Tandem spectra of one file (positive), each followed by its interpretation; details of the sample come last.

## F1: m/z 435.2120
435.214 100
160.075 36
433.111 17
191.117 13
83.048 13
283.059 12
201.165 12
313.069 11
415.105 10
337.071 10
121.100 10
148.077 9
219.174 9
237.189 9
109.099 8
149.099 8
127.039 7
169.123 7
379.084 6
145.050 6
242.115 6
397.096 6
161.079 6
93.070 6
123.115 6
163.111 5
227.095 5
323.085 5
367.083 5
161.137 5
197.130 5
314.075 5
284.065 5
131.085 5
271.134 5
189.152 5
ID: By mass alone: 145.050 C6H9O4+, 131.085 C10H11+, 127.039 C6H7O3+, 93.070 C7H9+. Retention 132 s.

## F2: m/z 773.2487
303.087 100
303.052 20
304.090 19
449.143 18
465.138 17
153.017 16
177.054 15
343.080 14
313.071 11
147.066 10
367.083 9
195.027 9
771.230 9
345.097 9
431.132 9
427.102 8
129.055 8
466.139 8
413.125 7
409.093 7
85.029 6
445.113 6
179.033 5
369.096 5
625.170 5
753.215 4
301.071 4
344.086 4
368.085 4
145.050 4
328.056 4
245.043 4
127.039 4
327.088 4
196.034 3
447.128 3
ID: [M+H]+ of C34H44O20; a weak lead is COc1ccc(C2CC(=O)c3c(O)cc(OC4OC(COC5OC(C)C(O)C(O)C5O)C(O)C(O)C4OC4OC(CO)C(O)C(O)C4O)cc3O2)cc1O or something close to it. Class: Flavonoids. Estimated probability 0.52. Retention 132 s.
Peak formulas, by exact mass: 85.029 = C4H5O2+ | 129.055 = C6H9O3+ | 147.066 = C6H11O4+ | 153.017 = C7H5O4+ | 177.054 = C10H9O3+ | 301.071 = C16H13O6+ | 303.087 = C16H15O6+ | 313.071 = C17H13O6+ | 343.080 = C18H15O7+ | 345.097 = C18H17O7+ | 369.096 = C20H17O7+ | 409.093 = C22H17O8+ | 427.102 = C22H19O9+ | 431.132 = C22H23O9+ | 445.113 = C22H21O10+ | 449.143 = C22H25O10+ | 465.138 = C22H25O11+

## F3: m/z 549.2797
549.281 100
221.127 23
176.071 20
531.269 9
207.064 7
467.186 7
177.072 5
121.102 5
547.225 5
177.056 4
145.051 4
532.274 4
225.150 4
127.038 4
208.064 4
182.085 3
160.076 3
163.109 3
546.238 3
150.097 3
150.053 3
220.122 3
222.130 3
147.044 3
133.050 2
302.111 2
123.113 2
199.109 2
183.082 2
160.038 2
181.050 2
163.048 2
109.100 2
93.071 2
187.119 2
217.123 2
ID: Mass differences fit H2O to 531.269. By mass alone: 121.102 C9H13+. Retention 135 s.

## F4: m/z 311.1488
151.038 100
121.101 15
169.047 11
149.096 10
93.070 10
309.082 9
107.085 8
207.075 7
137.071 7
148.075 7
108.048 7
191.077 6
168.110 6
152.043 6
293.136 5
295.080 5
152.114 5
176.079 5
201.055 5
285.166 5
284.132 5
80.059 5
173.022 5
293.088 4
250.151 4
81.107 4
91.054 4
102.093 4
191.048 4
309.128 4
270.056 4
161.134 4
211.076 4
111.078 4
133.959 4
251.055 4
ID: Likely formula C16H22O6 ([M+H]+, ion C16H23O6+). Estimated probability 0.79. Retention 137 s.
Peak formulas, by exact mass: 93.070 = C7H9+ | 107.085 = C8H11+ | 121.101 = C9H13+ | 149.096 = C10H13O+ | 151.038 = C8H7O3+

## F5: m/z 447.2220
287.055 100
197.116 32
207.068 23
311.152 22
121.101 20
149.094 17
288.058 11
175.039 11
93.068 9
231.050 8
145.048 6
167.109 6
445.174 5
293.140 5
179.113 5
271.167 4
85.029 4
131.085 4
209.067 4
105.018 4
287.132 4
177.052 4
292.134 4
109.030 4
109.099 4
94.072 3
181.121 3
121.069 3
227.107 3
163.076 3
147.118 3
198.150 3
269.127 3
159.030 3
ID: Ion formula probably C21H35O10+. A better scan would help confirm this. Some main peaks are unassigned, so the spectrum may be mixed. Retention 147 s.

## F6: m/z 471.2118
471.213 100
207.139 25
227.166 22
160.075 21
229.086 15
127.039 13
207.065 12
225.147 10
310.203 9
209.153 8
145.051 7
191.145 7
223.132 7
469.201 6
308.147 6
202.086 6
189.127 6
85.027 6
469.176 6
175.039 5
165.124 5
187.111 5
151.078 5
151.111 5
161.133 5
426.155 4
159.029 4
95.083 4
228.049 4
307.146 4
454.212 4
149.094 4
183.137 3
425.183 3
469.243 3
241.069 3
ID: Mass differences fit C2H7N to 426.155. By mass alone: 165.124 C6H17N2O3+, 151.111 C10H15O+, 145.051 C7H5N4+, 127.039 C6H7O3+. Retention 148 s.

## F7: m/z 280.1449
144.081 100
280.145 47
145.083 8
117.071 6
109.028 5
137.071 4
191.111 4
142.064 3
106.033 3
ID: Ranked ion formulas (unconfirmed): C17H18N3O+, score 0.28. By mass alone: 144.081 C10H10N+. Retention 150 s.

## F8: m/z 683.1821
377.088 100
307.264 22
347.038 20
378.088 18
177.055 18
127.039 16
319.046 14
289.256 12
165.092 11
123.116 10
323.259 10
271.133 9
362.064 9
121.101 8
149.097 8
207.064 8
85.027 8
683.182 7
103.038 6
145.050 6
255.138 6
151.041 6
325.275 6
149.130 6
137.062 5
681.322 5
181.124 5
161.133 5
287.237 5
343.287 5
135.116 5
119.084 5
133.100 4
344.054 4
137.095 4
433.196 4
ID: Likely formula C30H34O18 ([M+H]+, ion C30H35O18+). Estimated probability 0.73. Retention 180 s.
Peak formulas, by exact mass: 121.101 = C9H13+ | 123.116 = C9H15+ | 127.039 = C6H7O3+ | 133.100 = C10H13+ | 135.116 = C10H15+ | 137.095 = C9H13O+ | 145.050 = C6H9O4+ | 161.133 = C12H17+ | 177.055 = C10H9O3+ | 255.138 = C17H19O2+ | 271.133 = C17H19O3+ | 377.088 = C18H17O9+ | 683.182 = C30H35O18+ (precursor)

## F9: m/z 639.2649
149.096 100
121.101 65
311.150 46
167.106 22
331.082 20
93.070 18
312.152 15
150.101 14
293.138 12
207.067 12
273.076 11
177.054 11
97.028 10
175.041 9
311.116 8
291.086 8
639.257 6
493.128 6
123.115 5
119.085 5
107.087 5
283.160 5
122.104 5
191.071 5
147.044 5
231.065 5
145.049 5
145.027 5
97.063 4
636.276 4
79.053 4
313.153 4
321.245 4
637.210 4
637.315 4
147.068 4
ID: Ion formula probably C31H43O14+. Estimated probability 0.84. Retention 183 s.
Peak formulas, by exact mass: 93.070 = C7H9+ | 97.028 = C5H5O2+ | 119.085 = C9H11+ | 121.101 = C9H13+ | 145.049 = C6H9O4+ | 147.044 = C9H7O2+ | 149.096 = C10H13O+ | 167.106 = C10H15O2+ | 177.054 = C10H9O3+ | 191.071 = C11H11O3+ | 231.065 = C13H11O4+ | 273.076 = C15H13O5+ | 291.086 = C15H15O6+ | 293.138 = C16H21O5+ | 331.082 = C17H15O7+ | 639.257 = C31H43O14+ (precursor)

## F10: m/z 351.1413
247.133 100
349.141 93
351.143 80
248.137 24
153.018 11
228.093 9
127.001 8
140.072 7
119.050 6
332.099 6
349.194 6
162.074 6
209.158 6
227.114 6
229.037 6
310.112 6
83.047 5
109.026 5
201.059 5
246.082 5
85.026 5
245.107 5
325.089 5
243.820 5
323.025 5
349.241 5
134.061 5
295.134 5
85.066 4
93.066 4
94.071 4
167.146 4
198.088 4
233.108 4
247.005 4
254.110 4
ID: Ion formula probably C16H24NaO7+. Retention 188 s.

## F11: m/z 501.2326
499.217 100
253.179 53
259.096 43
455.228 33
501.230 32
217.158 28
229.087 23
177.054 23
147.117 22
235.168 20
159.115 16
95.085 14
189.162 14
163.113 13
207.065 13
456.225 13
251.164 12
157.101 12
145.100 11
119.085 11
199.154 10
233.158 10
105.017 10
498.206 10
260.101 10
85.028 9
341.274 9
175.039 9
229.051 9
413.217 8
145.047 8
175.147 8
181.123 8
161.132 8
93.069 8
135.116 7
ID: Likely formula C24H36O11 ([M+H]+, ion C24H37O11+). Estimated probability 0.74. Retention 189 s.
Peak formulas, by exact mass: 85.028 = C4H5O2+ | 95.085 = C7H11+ | 119.085 = C9H11+ | 135.116 = C10H15+ | 147.117 = C11H15+ | 157.101 = C12H13+ | 161.132 = C12H17+ | 175.039 = C10H7O3+ | 177.054 = C10H9O3+ | 181.123 = C11H17O2+ | 207.065 = C11H11O4+ | 217.158 = C15H21O+ | 251.164 = C15H23O3+ | 253.179 = C15H25O3+ | 259.096 = C15H15O4+ | 413.217 = C21H33O8+ | 455.228 = C23H35O9+ | 501.230 = C24H37O11+ (precursor)

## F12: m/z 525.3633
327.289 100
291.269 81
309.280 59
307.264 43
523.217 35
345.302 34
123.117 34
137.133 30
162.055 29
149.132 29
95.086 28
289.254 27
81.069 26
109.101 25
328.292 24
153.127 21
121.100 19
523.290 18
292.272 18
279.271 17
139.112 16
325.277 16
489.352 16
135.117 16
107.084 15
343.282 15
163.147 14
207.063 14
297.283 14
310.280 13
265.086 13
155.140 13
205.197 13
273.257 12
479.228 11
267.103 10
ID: Likely formula C26H52O10 ([M+H]+, ion C26H53O10+). Retention 196 s.

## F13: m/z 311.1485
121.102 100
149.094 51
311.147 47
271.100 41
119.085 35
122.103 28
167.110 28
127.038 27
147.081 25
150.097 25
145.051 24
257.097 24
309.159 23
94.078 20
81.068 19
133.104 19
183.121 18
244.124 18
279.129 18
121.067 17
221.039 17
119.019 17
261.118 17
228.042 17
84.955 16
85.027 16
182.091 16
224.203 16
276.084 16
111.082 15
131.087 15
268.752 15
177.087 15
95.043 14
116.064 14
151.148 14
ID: Ion formula probably C16H23O6+. Some main peaks are unassigned, so the spectrum may be mixed. Retention 201 s.

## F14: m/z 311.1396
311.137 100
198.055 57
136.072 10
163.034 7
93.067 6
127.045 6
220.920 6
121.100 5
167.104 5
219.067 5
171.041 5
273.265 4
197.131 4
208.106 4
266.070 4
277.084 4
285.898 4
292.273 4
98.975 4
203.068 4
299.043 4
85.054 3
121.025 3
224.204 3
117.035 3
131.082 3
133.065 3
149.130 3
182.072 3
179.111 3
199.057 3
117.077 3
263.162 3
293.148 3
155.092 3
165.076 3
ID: By mass alone: 131.082 C5H11N2O2+, 121.100 C9H13+. Retention 219 s.

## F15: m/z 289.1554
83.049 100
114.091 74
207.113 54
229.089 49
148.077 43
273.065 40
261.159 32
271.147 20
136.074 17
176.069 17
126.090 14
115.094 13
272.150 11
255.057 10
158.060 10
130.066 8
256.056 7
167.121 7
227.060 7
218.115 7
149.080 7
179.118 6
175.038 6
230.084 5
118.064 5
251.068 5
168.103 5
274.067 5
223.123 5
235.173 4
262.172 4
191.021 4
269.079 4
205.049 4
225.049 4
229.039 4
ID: Ranked ion formulas (unconfirmed): C16H21N2O3+, score 0.21. Mass differences fit CO to 261.159. By mass alone: 114.091 C6H12NO+, 83.049 C5H7O+. Retention 220 s.

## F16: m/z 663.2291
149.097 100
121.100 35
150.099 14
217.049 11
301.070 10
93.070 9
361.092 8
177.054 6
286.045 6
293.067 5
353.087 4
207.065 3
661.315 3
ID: Ion formula probably C32H39O15+. Estimated probability 0.78. Retention 222 s.
Peak formulas, by exact mass: 93.070 = C7H9+ | 121.100 = C9H13+ | 149.097 = C10H13O+ | 177.054 = C10H9O3+ | 217.049 = C12H9O4+ | 301.070 = C16H13O6+ | 353.087 = C16H17O9+ | 361.092 = C18H17O8+

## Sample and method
Sample origin: Citrus sinensis
Instrument: maXis 4G
Preparation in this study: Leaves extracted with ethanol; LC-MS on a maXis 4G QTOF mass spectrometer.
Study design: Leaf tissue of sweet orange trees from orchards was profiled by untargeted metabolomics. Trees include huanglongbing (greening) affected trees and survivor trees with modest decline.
Extract: ethanol
Material: leaf
Method: maXis 4G LC-MS
Study: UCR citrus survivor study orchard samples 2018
